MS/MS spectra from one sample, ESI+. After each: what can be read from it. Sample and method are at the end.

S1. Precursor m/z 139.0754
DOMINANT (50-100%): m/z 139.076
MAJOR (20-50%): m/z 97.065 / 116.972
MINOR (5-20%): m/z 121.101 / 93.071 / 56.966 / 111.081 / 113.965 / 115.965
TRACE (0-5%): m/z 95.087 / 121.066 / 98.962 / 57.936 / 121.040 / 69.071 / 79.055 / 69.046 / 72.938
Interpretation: Best ion formula, uncertain: C8H11O2+. The call may need more than this one scan. Eluted at 7.7 min.

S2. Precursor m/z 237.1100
DOMINANT (50-100%): m/z 237.110 [precursor]
MAJOR (20-50%): m/z 179.068 [C8H12NaO3+ (C3H6O lost)] / 123.042 [C5H8NaO2+]
MINOR (5-20%): m/z 179.107 [C11H15O2+ (H3NaO2 lost)] / 137.096 [C9H13O+] / 163.073 [C8H12NaO2+ (C3H6O2 lost)] / 177.090 [C9H14NaO2+ (C2H4O2 lost)] / 109.102 [C8H13+] / 123.080 [C8H11O+] / 135.118 [C10H15+] / 119.086 [C9H11+] / 81.071 [C6H9+] / 163.147 / 219.101 / 109.066 [C7H9O+] / 121.101 [C9H13+] / 220.930 / 219.174
Interpretation: Likely formula C11H18O4 ([M+Na]+, ion C11H18NaO4+). (p = 0.78). Eluted at 7.8 min.

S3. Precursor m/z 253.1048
DOMINANT (50-100%): m/z 123.042 [C5H8NaO2+] / 253.105 [precursor]
MAJOR (20-50%): m/z 137.058 [C6H10NaO2+] / 184.890 / 179.069 [C8H12NaO3+ (C3H6O2 lost)] / 195.100 [C9H16NaO3+ (C2H2O2 lost)]
MINOR (5-20%): m/z 123.081 [C8H11O+] / 95.086 [C7H11+] / 111.081 [C7H11O+] / 109.066 [C7H9O+] / 81.070 [C6H9+] / 107.087 [C8H11+] / 83.087 [C6H11+] / 85.097 / 141.125 / 121.063 [C6H10NaO+] / 125.021 [C4H6NaO3+] / 102.010
Interpretation: Likely formula C11H18O5 ([M+Na]+, ion C11H18NaO5+). (p = 0.73). Eluted at 7.8 min.

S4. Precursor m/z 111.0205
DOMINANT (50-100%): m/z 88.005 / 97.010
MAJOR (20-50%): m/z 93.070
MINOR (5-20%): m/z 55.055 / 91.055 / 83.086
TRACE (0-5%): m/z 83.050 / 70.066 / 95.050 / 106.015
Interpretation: Unknown. Eluted at 7.8 min.

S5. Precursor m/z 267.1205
DOMINANT (50-100%): m/z 267.120 [precursor]
MAJOR (20-50%): m/z 209.078 [C9H14NaO4+ (C3H6O lost)]
MINOR (5-20%): m/z 179.105 [C9H16NaO2+ (C3H4O3 lost)] / 123.042 [C5H8NaO2+] / 137.058 [C6H10NaO2+] / 193.084 [C9H14NaO3+ (C3H6O2 lost)] / 123.081 [C8H11O+] / 179.068 [C8H12NaO3+ (C4H8O2 lost)] / 109.101 [C8H13+] / 95.086 [C7H11+] / 121.101 [C9H13+] / 83.086 [C6H11+]
TRACE (0-5%): m/z 195.768 / 125.096 [C8H13O+] / 169.087 [C9H13O3+ (C3H7NaO2 lost)] / 107.086 [C8H11+] / 244.833 / 147.024
Interpretation: Best ion formula, uncertain: C12H20NaO5+. (p = 0.71). Eluted at 7.8 min.

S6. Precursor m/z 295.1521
DOMINANT (50-100%): m/z 295.152 [precursor] / 90.977 / 123.042 [C5H8NaO2+]
MAJOR (20-50%): m/z 237.110 [C11H18NaO4+ (C3H6O lost)] / 181.084 [C8H14NaO3+]
MINOR (5-20%): m/z 158.964 / 235.130 [C12H20NaO3+ (C2H4O2 lost)] / 207.099 [C10H16NaO3+ (C4H8O2 lost)] / 179.068 [C8H12NaO3+] / 109.102 [C8H13+] / 195.099 / 137.058 [C6H10NaO2+] / 95.086 [C7H11+] / 69.071 [C5H9+] / 221.115 [C11H18NaO3+ (C3H6O2 lost)] / 179.105 [C9H16NaO2+] / 81.071 [C6H9+] / 223.094
Interpretation: Best ion formula, uncertain: C14H24NaO5+. (p = 0.58). Eluted at 7.9 min.

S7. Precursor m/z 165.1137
DOMINANT (50-100%): m/z 123.081 / 148.087 [C8H10N3+ (NH3 lost)] / 165.114 [precursor] / 107.061 [C6H7N2+ (C2H6N2 lost)] / 83.061 [C4H7N2+ (C4H6N2 lost)]
MAJOR (20-50%): m/z 124.087 [C6H10N3+ (C2H3N lost)] / 119.086 / 147.081 / 59.061 [C2H7N2+] / 95.086
MINOR (5-20%): m/z 109.101 / 137.096 [C7H11N3+•] / 142.026 / 121.101 / 85.029 / 81.070 [C6H9+ (C2H4N4 lost)] / 123.117 / 67.055 [C5H7+ (C3H6N4 lost)]
Interpretation: Ion formula C8H13N4+; adduct and structure open. (p = 1.00). Eluted at 8.0 min.

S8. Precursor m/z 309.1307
DOMINANT (50-100%): m/z 309.131 [precursor]
MAJOR (20-50%): m/z 179.068 [C8H12NaO3+]
MINOR (5-20%): m/z 123.042 [C5H8NaO2+] / 251.126 [C12H20NaO4+ (C2H2O2 lost)] / 137.058 [C6H10NaO2+] / 221.115 [C11H18NaO3+ (C3H4O3 lost)] / 163.073 [C8H12NaO2+] / 123.081 [C8H11O+] / 90.977 / 251.090 [C11H16NaO5+ (C3H6O lost)] / 125.021 [C4H6NaO3+] / 169.048 [C6H10NaO4+] / 173.019 / 207.100 [C10H16NaO3+] / 249.110 [C12H18NaO4+ (C2H4O2 lost)] / 109.102 [C8H13+] / 123.118 [C9H15+] / 179.105 [C9H16NaO2+]
Interpretation: Likely formula C14H22O6 ([M+Na]+, ion C14H22NaO6+). (p = 0.74). Eluted at 8.0 min.

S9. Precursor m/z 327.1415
DOMINANT (50-100%): m/z 137.058 [C6H10NaO2+] / 197.079 [C8H14NaO4+] / 123.042 [C5H8NaO2+]
MAJOR (20-50%): m/z 327.141 [precursor] / 253.104
MINOR (5-20%): m/z 121.063 [C6H10NaO+] / 179.068 [C8H12NaO3+] / 125.021 [C4H6NaO3+] / 181.122 / 89.060 [C4H9O2+] / 165.052 [C7H10NaO3+] / 84.883
Interpretation: Likely formula C14H24O7 ([M+Na]+, ion C14H24NaO7+). (p = 0.85). Eluted at 8.0 min.

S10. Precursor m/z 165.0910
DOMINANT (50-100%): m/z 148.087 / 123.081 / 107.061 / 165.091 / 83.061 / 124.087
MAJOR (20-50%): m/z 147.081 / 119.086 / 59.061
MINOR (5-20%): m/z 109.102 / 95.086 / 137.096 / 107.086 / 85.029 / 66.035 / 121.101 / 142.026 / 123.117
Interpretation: Ion formula C10H13O2+; adduct and structure open. Eluted at 8.1 min.

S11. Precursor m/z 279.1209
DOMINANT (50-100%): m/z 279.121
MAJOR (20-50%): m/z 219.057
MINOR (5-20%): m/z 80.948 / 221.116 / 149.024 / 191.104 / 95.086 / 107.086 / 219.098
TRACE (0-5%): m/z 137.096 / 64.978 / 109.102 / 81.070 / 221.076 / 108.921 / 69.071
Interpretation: Small ions: 137.096 C9H13O+, 109.102 C8H13+, 107.086 C8H11+, 95.086 C7H11+, 81.070 C6H9+, 69.071 C5H9+. Eluted at 8.1 min.

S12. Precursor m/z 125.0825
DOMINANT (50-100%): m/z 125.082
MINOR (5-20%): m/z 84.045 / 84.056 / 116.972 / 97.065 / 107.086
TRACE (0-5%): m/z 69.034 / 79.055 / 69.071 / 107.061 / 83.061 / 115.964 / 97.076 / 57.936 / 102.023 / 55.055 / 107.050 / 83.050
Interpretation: Small ions: 97.076 C5H9N2+, 97.065 C6H9O+, 84.056 C3H6N3+, 84.045 C4H6NO+, 83.061 C4H7N2+, 83.050 C5H7O+, 79.055 C6H7+, 69.071 C5H9+, 69.034 C4H5O+, 55.055 C4H7+. Eluted at 8.2 min.

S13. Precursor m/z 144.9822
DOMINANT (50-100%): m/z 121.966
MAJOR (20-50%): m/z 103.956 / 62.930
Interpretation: Reads as inorganic or metal-containing ion. (p = 0.80). Eluted at 8.3 min.

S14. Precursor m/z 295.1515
DOMINANT (50-100%): m/z 295.152 [precursor] / 90.977
MAJOR (20-50%): m/z 123.042 [C5H8NaO2+] / 237.109
MINOR (5-20%): m/z 158.964 / 179.069 [C8H12NaO3+] / 179.105 [C9H16NaO2+] / 181.084 [C8H14NaO3+] / 137.057 [C6H10NaO2+] / 221.114 / 195.099 [C9H16NaO3+] / 207.100 [C10H16NaO3+ (C4H8O2 lost)] / 109.101 [C8H13+] / 123.081 [C8H11O+] / 121.101 [C9H13+] / 95.086 [C7H11+] / 217.023 / 223.096 [C10H16NaO4+ (C4H8O lost)]
Interpretation: Best ion formula, uncertain: C14H24NaO5+. (p = 0.58). Eluted at 8.3 min.

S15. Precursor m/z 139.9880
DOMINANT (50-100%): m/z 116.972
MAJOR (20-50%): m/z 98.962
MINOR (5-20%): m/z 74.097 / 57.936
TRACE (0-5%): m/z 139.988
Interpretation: Probably not a sample metabolite as such: nickel adduct ion, NiC4H6N2+. (p = 0.60). Eluted at 8.3 min.

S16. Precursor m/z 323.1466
DOMINANT (50-100%): m/z 323.146 [precursor]
MINOR (5-20%): m/z 123.042 [C5H8NaO2+] / 193.084 [C9H14NaO3+] / 209.078 [C9H14NaO4+] / 265.105 [C12H18NaO5+ (C3H6O lost)] / 235.131 [C12H20NaO3+ (C3H4O3 lost)] / 137.058 [C6H10NaO2+] / 95.086 [C7H11+] / 263.125 / 123.080 [C8H11O+] / 177.088
TRACE (0-5%): m/z 184.212 / 263.759 / 109.102 [C8H13+] / 176.019 / 165.052 [C7H10NaO3+] / 52.082 / 79.933
Interpretation: Best ion formula, uncertain: C15H24NaO6+. The call may need more than this one scan. (p = 0.73). Eluted at 8.3 min.

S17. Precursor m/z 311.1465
DOMINANT (50-100%): m/z 311.146 [precursor] / 123.042 [C5H8NaO2+]
MAJOR (20-50%): m/z 181.083 [C8H14NaO3+] / 237.110 [C11H18NaO4+ (C3H6O2 lost)] / 137.058 [C6H10NaO2+] / 195.099
MINOR (5-20%): m/z 175.034 / 109.102 [C8H13+] / 193.083 [C9H14NaO3+] / 121.063 [C6H10NaO+] / 253.104 / 163.072 / 184.889 / 95.086 [C7H11+] / 149.133 [C11H17+] / 223.093 / 179.067 / 243.924
Interpretation: Likely formula C14H24O6 ([M+Na]+, ion C14H24NaO6+). (p = 0.83). Eluted at 8.4 min.

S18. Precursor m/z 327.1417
DOMINANT (50-100%): m/z 137.057 [C6H10NaO2+] / 197.079 [C8H14NaO4+] / 123.042 [C5H8NaO2+]
MAJOR (20-50%): m/z 327.142 [precursor]
MINOR (5-20%): m/z 253.104 / 125.022 [C4H6NaO3+] / 121.063 [C6H10NaO+] / 212.788 / 299.760 / 90.977 / 191.029 / 181.086 / 195.100 [C9H16NaO3+] / 158.007 / 243.775 / 56.020
Interpretation: Likely formula C14H24O7 ([M+Na]+, ion C14H24NaO7+). (p = 0.84). Eluted at 8.4 min.

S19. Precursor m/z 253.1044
DOMINANT (50-100%): m/z 123.042 [C5H8NaO2+] / 253.104 [precursor] / 184.889
MAJOR (20-50%): m/z 137.058 [C6H10NaO2+] / 179.068 [C8H12NaO3+ (C3H6O2 lost)] / 195.100 [C9H16NaO3+ (C2H2O2 lost)]
MINOR (5-20%): m/z 95.086 [C7H11+] / 123.080 [C8H11O+] / 181.084 [C8H14NaO3+ (C3H4O2 lost)] / 107.086 [C8H11+] / 193.084 [C9H14NaO3+ (C2H4O2 lost)] / 211.079 / 83.086 [C6H11+] / 125.096 [C8H13O+] / 188.122 / 163.073 [C8H12NaO2+ (C3H6O3 lost)] / 135.082 [C9H11O+]
TRACE (0-5%): m/z 235.135
Interpretation: Likely formula C11H18O5 ([M+Na]+, ion C11H18NaO5+). (p = 0.73). Eluted at 8.5 min.

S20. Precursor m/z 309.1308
DOMINANT (50-100%): m/z 309.131 [precursor]
MAJOR (20-50%): m/z 179.068 [C8H12NaO3+]
MINOR (5-20%): m/z 123.042 [C5H8NaO2+] / 90.977 / 137.057 [C6H10NaO2+] / 169.047 [C6H10NaO4+] / 221.115 [C11H18NaO3+ (C3H4O3 lost)] / 163.073 [C8H12NaO2+] / 123.081 [C8H11O+] / 193.084 [C9H14NaO3+] / 251.089 [C11H16NaO5+ (C3H6O lost)] / 173.019 / 251.126 [C12H20NaO4+ (C2H2O2 lost)] / 207.101 [C10H16NaO3+] / 235.131 [C12H20NaO3+ (C2H2O3 lost)] / 125.021 [C4H6NaO3+] / 121.063 [C6H10NaO+] / 121.102 [C9H13+]
Interpretation: Likely formula C14H22O6 ([M+Na]+, ion C14H22NaO6+). (p = 0.76). Eluted at 8.5 min.

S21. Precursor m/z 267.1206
DOMINANT (50-100%): m/z 267.120 [precursor]
MAJOR (20-50%): m/z 209.079 [C9H14NaO4+ (C3H6O lost)]
MINOR (5-20%): m/z 137.058 [C6H10NaO2+] / 193.084 [C9H14NaO3+ (C3H6O2 lost)] / 123.042 [C5H8NaO2+] / 179.105 [C9H16NaO2+ (C3H4O3 lost)] / 121.101 [C9H13+] / 123.081 [C8H11O+] / 179.069 [C8H12NaO3+ (C4H8O2 lost)] / 109.102 [C8H13+] / 95.086 [C7H11+] / 185.944 / 183.983 / 234.821 / 209.096 / 114.026 / 90.924
TRACE (0-5%): m/z 57.901
Interpretation: Best ion formula, uncertain: C12H20NaO5+. (p = 0.71). Eluted at 8.5 min.

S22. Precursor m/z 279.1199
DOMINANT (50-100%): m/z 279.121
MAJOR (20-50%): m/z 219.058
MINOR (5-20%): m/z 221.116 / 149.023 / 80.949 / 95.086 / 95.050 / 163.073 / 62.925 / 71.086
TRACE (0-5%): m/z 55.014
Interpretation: Small ions: 95.086 C7H11+, 95.050 C6H7O+, 71.086 C5H11+. Eluted at 8.5 min.

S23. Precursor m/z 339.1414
DOMINANT (50-100%): m/z 209.078 [C9H14NaO4+] / 137.057 [C6H10NaO2+]
MAJOR (20-50%): m/z 339.141 [precursor] / 123.042 [C5H8NaO2+]
MINOR (5-20%): m/z 265.105 [C12H18NaO5+ (C3H6O2 lost)] / 193.084 [C9H14NaO3+] / 109.065 [C7H9O+] / 109.101 [C8H13+] / 69.071 [C5H9+]
TRACE (0-5%): m/z 152.980 [C4H2NaO5+] / 121.063 [C6H10NaO+] / 121.102 [C9H13+] / 95.086 [C7H11+] / 223.094 [C10H16NaO4+] / 179.067 / 125.021 [C4H6NaO3+] / 207.025 / 123.081 [C8H11O+]
Interpretation: Likely formula C15H24O7 ([M+Na]+, ion C15H24NaO7+). (p = 0.90). Eluted at 8.6 min.

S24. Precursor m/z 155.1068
DOMINANT (50-100%): m/z 109.101 [C8H13+ (CH2O2 lost)] / 95.086 [C7H11+ (C2H4O2 lost)] / 113.964
MAJOR (20-50%): m/z 67.055 [C5H7+ (C4H8O2 lost)] / 137.096 [C9H13O+ (H2O lost)] / 72.938 / 109.065 [C7H9O+ (C2H6O lost)] / 97.065 [C6H9O+ (C3H6O lost)] / 81.071 [C6H9+ (C3H6O2 lost)] / 131.974 / 155.107 [precursor]
MINOR (5-20%): m/z 95.050 [C6H7O+ (C3H8O lost)] / 90.948 / 113.097 [C7H13O+ (C2H2O lost)] / 99.045 [C5H7O2+ (C4H8 lost)] / 111.081 [C7H11O+ (C2H4O lost)] / 55.055 [C4H7+] / 139.979
Interpretation: Likely formula C9H14O2 ([M+H]+, ion C9H15O2+). (p = 0.81). Eluted at 8.6 min.
Chance of each structure for C9H14O2 [M+H]+: 4-Oxo-2-nonenal, CCCCCC(=O)C=CC=O, p=6%; 5-pentyl-3H-furan-2-one, CCCCCC1=CCC(=O)O1, p=6%; 2-propan-2-ylcyclohexane-1,4-dione, CC(C)C1CC(=O)CCC1=O, p=3%; none of these, p=85%

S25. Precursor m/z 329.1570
DOMINANT (50-100%): m/z 329.157 [precursor]
MAJOR (20-50%): m/z 255.120 / 137.057 [C6H10NaO2+] / 197.078 [C8H14NaO4+] / 183.063 [C7H12NaO4+] / 123.042 [C5H8NaO2+]
MINOR (5-20%): m/z 181.083 [C8H14NaO3+] / 138.065 / 80.024 / 95.047 [C4H8NaO+]
TRACE (0-5%): m/z 165.053 [C7H10NaO3+] / 125.021 [C4H6NaO3+] / 139.134 / 108.921 / 121.063 [C6H10NaO+] / 83.050 [C5H7O+] / 52.917
Interpretation: Likely formula C14H26O7 ([M+Na]+, ion C14H26NaO7+). (p = 0.82). Eluted at 8.7 min.

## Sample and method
Instrument: Q Exactive
Sample: dose: 10 ug/ml
Title: samples run for paper
